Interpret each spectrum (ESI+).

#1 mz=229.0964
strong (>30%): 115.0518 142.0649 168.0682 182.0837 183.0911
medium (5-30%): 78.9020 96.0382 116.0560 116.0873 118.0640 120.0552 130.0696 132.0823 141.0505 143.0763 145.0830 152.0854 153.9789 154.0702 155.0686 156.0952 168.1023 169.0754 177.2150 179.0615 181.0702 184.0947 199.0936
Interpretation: Ion formula probably C13H13N2O2+. Much of the strong signal is not assigned to this ion. tR 3.2 min.

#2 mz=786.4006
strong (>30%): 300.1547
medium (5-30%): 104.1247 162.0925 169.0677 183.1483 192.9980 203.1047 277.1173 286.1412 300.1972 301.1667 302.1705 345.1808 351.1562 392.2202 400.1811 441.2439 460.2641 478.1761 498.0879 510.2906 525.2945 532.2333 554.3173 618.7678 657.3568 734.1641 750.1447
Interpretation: Precursor loses C5H7NO3 to 657.3568. No formula scored well. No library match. tR 3.7 min.

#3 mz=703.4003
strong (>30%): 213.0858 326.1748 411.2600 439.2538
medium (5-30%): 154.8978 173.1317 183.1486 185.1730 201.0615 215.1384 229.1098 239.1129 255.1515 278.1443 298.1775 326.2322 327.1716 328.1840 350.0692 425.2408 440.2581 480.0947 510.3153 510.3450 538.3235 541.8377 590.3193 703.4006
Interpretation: Likely formula C35H54N6O9 ([M+H]+, ion C35H55N6O9+). A better scan would help confirm this. tR 4.4 min.
Annotated peaks: 703.4006 C35H55N6O9+ (precursor) | 326.1748 C20H24NO3+ | 278.1443 C9H20N5O5+ | 215.1384 C10H19N2O3+ | 183.1486 C10H19N2O+ | 173.1317 C13H17+

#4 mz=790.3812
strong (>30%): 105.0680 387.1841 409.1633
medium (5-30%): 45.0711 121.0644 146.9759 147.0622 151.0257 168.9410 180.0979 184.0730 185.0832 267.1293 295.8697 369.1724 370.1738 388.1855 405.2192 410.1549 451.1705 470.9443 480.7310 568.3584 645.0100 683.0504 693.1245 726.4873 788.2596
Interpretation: Ion formula probably C44H56NO12+. This ion alone may not settle the call. tR 5.7 min.
Annotated peaks: 451.1705 C26H27O7+ | 409.1633 C24H25O6+ | 405.2192 C30H29O+ | 387.1841 C15H31O11+ | 369.1724 C15H29O10+ | 121.0644 C8H9O+ | 45.0711 C3H9+

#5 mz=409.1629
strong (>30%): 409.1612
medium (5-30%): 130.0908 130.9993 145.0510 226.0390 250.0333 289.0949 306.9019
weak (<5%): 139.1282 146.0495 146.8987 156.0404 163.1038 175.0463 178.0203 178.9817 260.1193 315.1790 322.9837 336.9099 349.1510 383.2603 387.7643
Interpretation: Ion formula probably C22H26NaO6+. A better scan would help confirm this. tR 5.7 min.

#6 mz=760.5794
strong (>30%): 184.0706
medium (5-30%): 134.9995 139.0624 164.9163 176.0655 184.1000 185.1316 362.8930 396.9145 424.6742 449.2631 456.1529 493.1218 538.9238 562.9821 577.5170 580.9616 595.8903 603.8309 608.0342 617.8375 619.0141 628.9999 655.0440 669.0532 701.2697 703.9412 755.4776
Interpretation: Ion formula C42H83NO8P+; adduct and structure open. A better scan would help confirm this. Much of the strong signal is not assigned to this ion. tR 6.0 min.

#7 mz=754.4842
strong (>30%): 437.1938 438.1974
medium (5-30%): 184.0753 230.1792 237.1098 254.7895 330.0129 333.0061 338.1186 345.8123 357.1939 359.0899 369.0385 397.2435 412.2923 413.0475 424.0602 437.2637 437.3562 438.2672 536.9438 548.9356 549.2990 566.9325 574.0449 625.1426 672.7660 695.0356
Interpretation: Ranked ion formulas (unconfirmed): C37H73NO12P+ 0.08. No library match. tR 6.3 min.

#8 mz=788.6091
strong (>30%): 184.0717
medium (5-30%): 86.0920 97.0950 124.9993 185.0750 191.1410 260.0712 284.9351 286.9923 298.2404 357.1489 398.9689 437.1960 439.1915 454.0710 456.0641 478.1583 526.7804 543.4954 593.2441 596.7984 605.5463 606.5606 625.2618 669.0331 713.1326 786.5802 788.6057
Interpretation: Ion formula C44H87NO8P+; adduct and structure open. A better scan would help confirm this. tR 6.3 min.

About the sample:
Species named by the depositors: Homo sapiens
Instrument: maXis
Preparation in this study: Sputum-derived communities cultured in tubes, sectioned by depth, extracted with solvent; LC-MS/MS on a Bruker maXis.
Treatment: tobramycin
Material: sputum culture section
Title: 3D WinCF Tubes
MassIVE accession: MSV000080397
